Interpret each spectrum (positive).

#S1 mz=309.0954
277.0696  100 C14H13O6+ loss of CH4O, 231.0643  68 C13H11O4+ loss of C2H6O3, 205.0852  42 C12H13O3+, 221.0808  12 C12H13O4+ loss of C3H4O3, 278.0732  11, 190.0620  11 C11H10O3+•, 81.0702  10 C6H9+, 233.0808  10 C13H13O4+ loss of C2H4O3, 189.0548  10 C11H9O3+, 249.0753  8 C13H13O5+ loss of C2H4O2, 203.0699  8 C12H11O3+, 290.2117  7, 173.0601  7 C11H9O2+, 232.0686  6
Interpretation: Ion formula probably C15H17O7+. Estimated probability 0.86. RT = 8.9 min

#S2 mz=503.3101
114.0913  100 C6H12NO+, 231.1370  24 C15H19O2+, 133.0281  14 C8H5O2+, 131.0852  14 C10H11+, 84.0811  8 C5H10N+, 72.0811  6 C4H10N+, 161.0592  6 C10H9O2+, 149.0598  6 C9H9O2+, 213.1270  6 C15H17O+, 195.1160  6 C15H15+
Interpretation: Ion formula probably C28H43N2O6+. Estimated probability 0.59. RT = 9.0 min

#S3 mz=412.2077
412.2083  100 C22H31NNaO5+ precursor, 114.0912  68 C6H12NO+, 72.0812  59 C4H10N+, 182.0783  35 C7H13NNaO3+, 160.0963  35 C7H14NO3+, 142.0859  26 C7H12NO2+, 118.0861  20 C5H12NO2+, 234.1551  9, 115.0944  8, 235.1584  7, 233.1534  7 C15H21O2+, 161.0997  6, 73.0845  4, 253.1188  4 C15H18NaO2+, 143.0893  3
Interpretation: Ion formula probably C22H31NNaO5+. Another ion of the same compound would help confirm this. Estimated probability 0.83. RT = 9.0 min

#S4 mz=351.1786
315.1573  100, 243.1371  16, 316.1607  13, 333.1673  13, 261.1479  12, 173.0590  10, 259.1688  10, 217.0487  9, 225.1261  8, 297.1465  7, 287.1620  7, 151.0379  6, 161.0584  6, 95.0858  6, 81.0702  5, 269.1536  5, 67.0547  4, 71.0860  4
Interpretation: C19H27O6+; most likely C19H26O6 as [M+H]+. No structure assigned. RT = 9.1 min

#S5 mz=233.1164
217.1061  100, 197.0954  61 C14H13O+ loss of 2 H2O, 233.1162  56 C14H17O3+ precursor, 173.0809  56, 215.1059  43 C14H15O2+ loss of H2O, 151.0390  36 C8H7O3+ loss of C6H10, 155.0702  29 C8H11O3+ loss of C6H6, 177.0547  22 C10H9O3+ loss of C4H8, 187.1476  14, 163.1481  13, 173.0950  12 C12H13O+ loss of C2H4O2, 95.0858  11 C7H11+, 83.0860  11 C6H11+, 111.0442  11 C6H7O2+, 81.0706  10 C6H9+, 159.1170  9 C12H15+ loss of C2H2O3, 69.0704  9 C5H9+, 199.0972  9, 215.1418  9, 159.0444  9 C10H7O2+ loss of C4H10O, 145.0654  9 C10H9O+ loss of C4H8O2, 133.1009  8 C10H13+, 133.0648  8 C9H9O+, 173.0589  7 C11H9O2+ loss of C3H8O, 107.0490  7 C7H7O+, 134.0680  7, 135.0802  6 C9H11O+ loss of C5H6O2, 111.1164  6, 107.0861  6 C8H11+, 109.1018  6 C8H13+, 142.9454  6, 198.1854  6, 97.1015  6 C7H13+, 187.1114  6 C13H15O+ loss of CH2O2, 67.0548  6 C5H7+, 171.8788  5
Interpretation: The ion is C14H17O3+. Estimated probability 0.95. RT = 9.2 min

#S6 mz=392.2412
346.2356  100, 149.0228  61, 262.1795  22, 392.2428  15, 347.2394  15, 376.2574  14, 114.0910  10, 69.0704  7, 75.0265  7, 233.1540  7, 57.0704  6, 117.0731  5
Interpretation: C22H34NO5+; most likely C22H33NO5 as [M+H]+. No structure assigned. RT = 9.5 min

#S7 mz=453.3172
435.3071  100 C24H44NaO5+ loss of H2O, 453.3183  84 C24H46NaO6+ precursor, 162.0542  18, 274.1798  16, 436.3116  16
Interpretation: Ion formula probably C24H46NaO6+. Estimated probability 0.76. RT = 9.5 min

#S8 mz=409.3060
130.0497  100 C5H8NO3+, 84.0447  33 C4H6NO+, 129.0657  33 C5H9N2O2+, 147.0760  26 C5H11N2O3+, 95.0856  24 C7H11+, 233.1534  20 C15H21O2+, 69.0703  18 C5H9+, 81.0703  17 C6H9+, 368.2570  15, 391.3002  14, 83.0607  12 C4H7N2+, 109.1013  6 C8H13+, 67.0547  6 C5H7+, 83.0860  6 C6H11+, 114.0913  6 C6H12NO+, 101.0711  6 C4H9N2O+, 72.0813  6 C4H10N+, 249.1632  4, 209.1321  4 C16H17+, 267.1736  4, 131.0856  4 C10H11+
Interpretation: Tentatively the lipid FA 18:2 amide of glutamine (C23H40N2O4, [M+H]+). Estimated probability 0.52. RT = 9.8 min

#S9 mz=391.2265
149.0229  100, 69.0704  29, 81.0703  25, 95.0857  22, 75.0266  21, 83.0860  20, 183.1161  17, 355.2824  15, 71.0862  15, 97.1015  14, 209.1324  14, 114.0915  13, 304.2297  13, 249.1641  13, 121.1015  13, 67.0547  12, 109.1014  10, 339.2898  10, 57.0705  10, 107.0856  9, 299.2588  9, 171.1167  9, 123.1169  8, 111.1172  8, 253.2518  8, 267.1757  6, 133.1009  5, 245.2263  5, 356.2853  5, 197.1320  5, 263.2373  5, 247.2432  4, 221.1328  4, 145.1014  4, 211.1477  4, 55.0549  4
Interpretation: By mass alone: 171.1167 C13H15+, 123.1169 C9H15+, 121.1015 C9H13+, 114.0915 C6H12NO+, 111.1172 C8H15+, 109.1014 C8H13+, 107.0856 C8H11+, 97.1015 C7H13+, 95.0857 C7H11+, 83.0860 C6H11+, 81.0703 C6H9+, 71.0862 C5H11+, 69.0704 C5H9+, 67.0547 C5H7+, 57.0705 C4H9+. No formula scored well. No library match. RT = 9.9 min

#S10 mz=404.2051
314.1740  100 C19H24NO3+ loss of C3H6O3, 404.2070  46 C22H30NO6+ precursor, 358.2005  42 C21H28NO4+ loss of CH2O2, 276.1588  33 C16H22NO3+, 140.0377  17, 241.1231  17 C16H17O2+, 59.0610  15, 360.2151  9 C21H30NO4+ loss of CO2, 199.1113  9 C14H15O+, 330.2051  8 C20H28NO3+ loss of C2H2O3, 302.1747  8 C18H24NO3+, 315.1779  7, 67.0547  7 C5H7+, 314.2083  7, 372.0992  6, 85.0651  5 C5H9O+, 81.0701  5 C6H9+, 109.1019  4 C8H13+, 342.2039  4, 359.2057  4, 215.1444  4, 161.0599  4 C10H9O2+, 367.8993  4, 93.0704  4 C7H9+
Interpretation: C22H30NO6+; most likely C22H29NO6 as [M+H]+. No structure assigned. Estimated probability 0.72. RT = 10.0 min

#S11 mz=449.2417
130.0649  100 C9H8N+, 403.2368  78 C26H31N2O2+ loss of CH2O2, 188.0703  32 C11H10NO2+, 144.0807  21 C10H10N+, 404.2419  16, 146.0602  15 C9H8NO+, 262.1800  12 C16H24NO2+, 131.0685  5, 260.1640  4 C16H22NO2+
Interpretation: C27H33N2O4+; most likely C27H32N2O4 as [M+H]+. No structure assigned. Estimated probability 0.87. RT = 10.1 min

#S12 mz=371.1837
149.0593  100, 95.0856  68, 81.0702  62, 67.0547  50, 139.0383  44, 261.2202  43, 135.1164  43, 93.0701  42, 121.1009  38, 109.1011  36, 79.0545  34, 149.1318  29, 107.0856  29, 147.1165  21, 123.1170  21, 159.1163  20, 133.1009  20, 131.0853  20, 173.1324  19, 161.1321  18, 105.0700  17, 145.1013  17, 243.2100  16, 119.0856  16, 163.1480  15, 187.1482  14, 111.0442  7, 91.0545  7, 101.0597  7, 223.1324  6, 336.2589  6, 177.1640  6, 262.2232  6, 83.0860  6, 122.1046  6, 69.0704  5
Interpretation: Formula candidates: C22H27O5+ (94% of fragment height). Assuming C22H27O5+: main product ions: 223.1324 C13H19O3+, 187.1482 C14H19+, 177.1640 C13H21+, 173.1324 C13H17+, 163.1480 C12H19+, 161.1321 C12H17+, 159.1163 C12H15+, 149.1318 C11H17+, 149.0593 C9H9O2+, 147.1165 C11H15+, 145.1013 C11H13+, 139.0383 C7H7O3+, 135.1164 C10H15+, 133.1009 C10H13+, 131.0853 C10H11+, 123.1170 C9H15+, 121.1009 C9H13+, 119.0856 C9H11+, 111.0442 C6H7O2+, 109.1011 C8H13+, 107.0856 C8H11+, 105.0700 C8H9+, 101.0597 C5H9O2+, 95.0856 C7H11+, 93.0701 C7H9+, 91.0545 C7H7+, 83.0860 C6H11+, 81.0702 C6H9+, 79.0545 C6H7+, 69.0704 C5H9+, 67.0547 C5H7+. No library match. RT = 10.1 min

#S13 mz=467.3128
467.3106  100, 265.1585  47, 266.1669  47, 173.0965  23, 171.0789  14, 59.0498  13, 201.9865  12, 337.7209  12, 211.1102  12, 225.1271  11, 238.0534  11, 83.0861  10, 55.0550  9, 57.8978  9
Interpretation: By mass alone: 83.0861 C6H11+, 59.0498 C3H7O+. No formula scored well. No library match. RT = 10.3 min

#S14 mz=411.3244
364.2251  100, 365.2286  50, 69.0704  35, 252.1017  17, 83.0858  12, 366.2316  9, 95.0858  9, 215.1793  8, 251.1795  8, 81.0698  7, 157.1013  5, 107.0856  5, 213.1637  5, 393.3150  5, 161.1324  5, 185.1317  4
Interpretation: Ion formula probably C28H43O2+. Much of the strong signal is not assigned to this ion. RT = 10.4 min

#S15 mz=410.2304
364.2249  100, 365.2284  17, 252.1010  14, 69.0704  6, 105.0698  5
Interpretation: The ion is C25H32NO4+. RT = 10.6 min

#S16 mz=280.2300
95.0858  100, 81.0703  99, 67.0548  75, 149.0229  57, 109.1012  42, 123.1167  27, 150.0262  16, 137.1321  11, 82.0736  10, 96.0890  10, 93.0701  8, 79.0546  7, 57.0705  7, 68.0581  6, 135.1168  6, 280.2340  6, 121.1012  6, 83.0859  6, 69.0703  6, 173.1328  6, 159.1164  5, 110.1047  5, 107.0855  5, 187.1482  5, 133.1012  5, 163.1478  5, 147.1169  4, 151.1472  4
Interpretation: By mass alone: 79.0546 C6H7+, 69.0703 C5H9+, 67.0548 C5H7+, 57.0705 C4H9+. No formula scored well. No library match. RT = 11.3 min

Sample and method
Listed for the study as a whole: Bacteria, Fungi
MS platform: Q Exactive Plus
Study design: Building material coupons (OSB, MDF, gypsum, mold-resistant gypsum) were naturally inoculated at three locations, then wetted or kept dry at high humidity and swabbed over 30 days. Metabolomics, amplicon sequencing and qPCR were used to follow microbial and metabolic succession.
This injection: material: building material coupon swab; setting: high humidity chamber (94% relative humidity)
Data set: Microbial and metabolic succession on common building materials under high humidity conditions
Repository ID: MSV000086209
